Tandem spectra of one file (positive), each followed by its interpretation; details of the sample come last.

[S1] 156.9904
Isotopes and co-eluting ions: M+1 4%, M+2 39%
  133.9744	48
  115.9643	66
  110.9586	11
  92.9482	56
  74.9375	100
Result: Reads as inorganic or metal-containing ion. Confidence 0.80. Retention 12.8 min. Collision energy 40.

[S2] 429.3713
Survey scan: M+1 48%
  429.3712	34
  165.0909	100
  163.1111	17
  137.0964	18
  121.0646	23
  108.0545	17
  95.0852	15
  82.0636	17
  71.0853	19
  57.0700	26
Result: Best ion formula, uncertain: C29H49O2+. Likely class: Prenol lipids. Confidence 0.81. Retention 12.9 min. Collision energy 40.
Annotated peaks: 57.0700: C4H9+ | 71.0853: C5H11+ | 95.0852: C7H11+ | 121.0646: C8H9O+ | 137.0964: C9H13O+ | 163.1111: C11H15O+ | 165.0909: C10H13O2+ | 429.3712: C29H49O2+ precursor
Possible structures (probability): Cc1c(C)c2c(c(C)c1O)CCC(C)(C=CCC(C)CCCC(C)CCCC(C)C)O2 as [M+H]+: 0.20 | 13-hydroxy-alpha-tocopherol, Cc1c(C)c2c(c(C)c1O)CCC(C)(CCCC(C)CCCC(C)CCCC(C)CO)O2 as [M+H-H2O]+: 0.04 | Cc1c(C)c2c(c(C)c1O)CCC(C)(CCCC(C)CCCC(C)CCCC(C)(C)O)O2 as [M+H-H2O]+: 0.03 | Cc1c(C)c2c(c(C)c1O)CCC(C)(CCCC(C)CCCC(C)CCC1CC1C)O2 as [M+H]+: 0.03 | something else: 0.70

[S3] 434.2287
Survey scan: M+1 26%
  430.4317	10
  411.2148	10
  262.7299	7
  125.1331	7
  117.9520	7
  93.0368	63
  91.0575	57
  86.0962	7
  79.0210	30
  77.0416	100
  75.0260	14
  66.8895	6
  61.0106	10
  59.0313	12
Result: Candidate ion formulas, none certain: C23H36N3OS2+ 0.50. Retention 12.8 min. Collision energy 40.

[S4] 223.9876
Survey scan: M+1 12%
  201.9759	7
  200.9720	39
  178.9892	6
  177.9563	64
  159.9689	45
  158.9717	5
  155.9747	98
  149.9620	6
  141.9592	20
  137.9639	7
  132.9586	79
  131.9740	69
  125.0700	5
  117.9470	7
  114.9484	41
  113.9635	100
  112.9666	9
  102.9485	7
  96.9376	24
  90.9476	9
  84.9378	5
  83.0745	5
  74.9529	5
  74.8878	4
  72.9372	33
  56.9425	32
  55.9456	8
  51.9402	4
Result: Reads as inorganic or metal-containing ion. Confidence 0.80. Retention 12.9 min. Collision energy 40.

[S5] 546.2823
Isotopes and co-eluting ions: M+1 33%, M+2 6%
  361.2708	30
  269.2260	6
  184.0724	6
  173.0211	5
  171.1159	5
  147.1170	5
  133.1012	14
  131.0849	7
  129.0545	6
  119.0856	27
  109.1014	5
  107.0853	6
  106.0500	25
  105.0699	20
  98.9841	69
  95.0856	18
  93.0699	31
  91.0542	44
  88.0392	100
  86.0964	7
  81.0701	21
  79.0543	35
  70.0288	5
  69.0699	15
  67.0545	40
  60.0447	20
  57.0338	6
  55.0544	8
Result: A weak lead: LPS 20:4, C26H44NO9P, [M+H]+. Confidence 0.58. Retention 12.9 min. Collision energy 40.
Annotated peaks: 55.0544: C4H7+ | 57.0338: C3H5O+ | 60.0447: C2H6NO+ | 67.0545: C5H7+ | 69.0699: C5H9+ | 70.0288: C3H4NO+ | 79.0543: C6H7+ | 81.0701: C6H9+ | 86.0964: C5H12N+ | 88.0392: C3H6NO2+ | 91.0542: C7H7+ | 93.0699: C7H9+ | 95.0856: C7H11+ | 98.9841: H4O4P+ | 105.0699: C8H9+ | 106.0500: C3H8NO3+ | 107.0853: C8H11+ | 109.1014: C8H13+ | 119.0856: C9H11+ | 129.0545: C6H9O3+ | 131.0849: C10H11+ | 133.1012: C10H13+ | 147.1170: C11H15+ | 171.1159: C13H15+ | 173.0211: C3H10O6P+ | 184.0724: C5H15NO4P+ | 269.2260: C20H29+

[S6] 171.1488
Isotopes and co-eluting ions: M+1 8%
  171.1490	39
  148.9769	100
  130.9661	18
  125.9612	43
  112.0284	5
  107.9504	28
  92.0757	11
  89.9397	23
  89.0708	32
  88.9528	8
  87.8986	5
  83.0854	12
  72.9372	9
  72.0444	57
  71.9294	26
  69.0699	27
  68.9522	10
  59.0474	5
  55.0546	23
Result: Best ion formula, uncertain: C9H19N2O+. Some main peaks are unassigned, so the spectrum may be mixed. Retention 12.8 min. Collision energy 40.

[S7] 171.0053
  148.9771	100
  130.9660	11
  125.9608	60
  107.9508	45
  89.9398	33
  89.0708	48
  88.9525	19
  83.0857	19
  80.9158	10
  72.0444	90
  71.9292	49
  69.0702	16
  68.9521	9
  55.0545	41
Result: Unassigned. The spectrum may be mixed. Retention 12.9 min. Collision energy 40.

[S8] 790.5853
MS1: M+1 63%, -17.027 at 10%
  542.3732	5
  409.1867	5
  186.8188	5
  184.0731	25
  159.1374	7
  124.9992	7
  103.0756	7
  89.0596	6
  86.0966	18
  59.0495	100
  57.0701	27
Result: Unknown. Retention 12.8 min. Collision energy 40.

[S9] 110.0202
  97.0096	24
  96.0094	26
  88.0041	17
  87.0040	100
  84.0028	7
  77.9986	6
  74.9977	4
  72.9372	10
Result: Reads as magnesium adduct ion (MgC2H4N3O+). A better scan would help confirm this. Confidence 0.90. Retention 13.0 min. Collision energy 40.

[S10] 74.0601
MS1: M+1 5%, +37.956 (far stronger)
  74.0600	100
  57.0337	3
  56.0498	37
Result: [M+H]+ of C3H7NO; best candidate, uncertain: Aminoacetone, CC(=O)CN. Confidence 0.52. Retention 12.8 min. Collision energy 40.
Annotated peaks: 56.0498: C3H6N+ (H2O lost) | 57.0337: C3H5O+ (NH3 lost) | 74.0600: C3H8NO+ precursor
Possible structures for C3H7NO [M+H]+ (probability): Aminoacetone, CC(=O)CN: 0.52 | something else: 0.48

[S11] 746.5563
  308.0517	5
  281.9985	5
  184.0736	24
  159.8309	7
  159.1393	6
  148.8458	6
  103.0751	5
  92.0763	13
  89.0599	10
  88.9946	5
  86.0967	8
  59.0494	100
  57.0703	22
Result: Not annotated. Retention 12.9 min. Collision energy 40.

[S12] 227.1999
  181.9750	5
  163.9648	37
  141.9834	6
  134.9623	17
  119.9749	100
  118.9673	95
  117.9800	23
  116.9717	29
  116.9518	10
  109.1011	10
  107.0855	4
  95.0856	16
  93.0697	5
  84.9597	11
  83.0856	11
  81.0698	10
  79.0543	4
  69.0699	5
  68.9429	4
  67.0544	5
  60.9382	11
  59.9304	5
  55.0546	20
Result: Best ion formula, uncertain: C14H27O2+. Some main peaks are unassigned, so the spectrum may be mixed. The spectrum may be mixed. Retention 12.9 min. Collision energy 40.

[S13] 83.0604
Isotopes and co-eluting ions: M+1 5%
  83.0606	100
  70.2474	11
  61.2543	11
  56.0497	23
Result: Ion formula C4H7N2+; adduct and structure open. Possibly formed in the source. Confidence 0.98. Retention 12.8 min. Collision energy 40.
Annotated peaks: 56.0497: C3H6N+ (HCN lost) | 83.0606: C4H7N2+ precursor

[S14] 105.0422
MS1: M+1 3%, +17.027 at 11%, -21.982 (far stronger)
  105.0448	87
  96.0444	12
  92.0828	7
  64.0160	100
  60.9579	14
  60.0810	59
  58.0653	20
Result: No confident match or formula. Retention 12.9 min. Collision energy 40.

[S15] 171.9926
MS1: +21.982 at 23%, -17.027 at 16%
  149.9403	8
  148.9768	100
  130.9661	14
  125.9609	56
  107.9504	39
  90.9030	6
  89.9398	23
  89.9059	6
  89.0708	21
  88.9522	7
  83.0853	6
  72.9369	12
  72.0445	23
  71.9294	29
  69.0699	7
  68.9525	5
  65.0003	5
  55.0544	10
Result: Reads as inorganic or metal-containing ion. Confidence 0.80. Retention 12.8 min. Collision energy 40.

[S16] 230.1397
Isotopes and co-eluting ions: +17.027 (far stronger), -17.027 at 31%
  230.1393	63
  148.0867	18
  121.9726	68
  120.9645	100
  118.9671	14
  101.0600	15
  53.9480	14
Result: Best ion formula, uncertain: C12H16N5+. Another ion of the same compound would help confirm this. Some main peaks are unassigned, so the spectrum may be mixed. Retention 12.9 min. Collision energy 40.

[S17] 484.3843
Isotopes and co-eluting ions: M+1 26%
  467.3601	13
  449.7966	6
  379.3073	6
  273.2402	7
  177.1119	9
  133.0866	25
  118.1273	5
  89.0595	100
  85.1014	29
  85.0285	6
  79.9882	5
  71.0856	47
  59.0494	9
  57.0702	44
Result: Tentatively CCCCCCCCCCOCCOCCOCCOCCOCCOCCOCCO or a related isomer (C24H50O8, [M+NH4]+). Likely class: Organooxygen compounds. Confidence 0.65. Retention 13.0 min. Collision energy 40.
Annotated peaks: 57.0702: C4H9+ | 59.0494: C3H7O+ | 71.0856: C5H11+ | 85.0285: C4H5O2+ | 85.1014: C6H13+ | 89.0595: C4H9O2+ | 133.0866: C6H13O3+ | 177.1119: C8H17O4+
Possible structures for C24H50O8 [M+NH4]+ (probability): CCCCCCCCCCOCCOCCOCCOCCOCCOCCOCCO: 0.65 | something else: 0.35

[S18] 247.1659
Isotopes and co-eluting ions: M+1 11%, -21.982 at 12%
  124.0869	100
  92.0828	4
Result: Best ion formula, uncertain: C12H19N6+. Confidence 0.74. Retention 13.0 min. Collision energy 40.
Annotated peaks: 124.0869: C6H10N3+

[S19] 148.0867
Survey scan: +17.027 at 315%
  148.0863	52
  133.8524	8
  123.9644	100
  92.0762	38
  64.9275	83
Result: Reads as inorganic or metal-containing ion. Confidence 0.80. Retention 12.9 min. Collision energy 40.

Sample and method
Organism: Canis lupus familiaris
Mass spectrometer: Thermo Q Exactive Orbitrap
Run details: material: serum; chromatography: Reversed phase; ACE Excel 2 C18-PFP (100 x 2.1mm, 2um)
Dataset: Canine Diabetes - Preliminary Evaluation of Testing Methods
Accession: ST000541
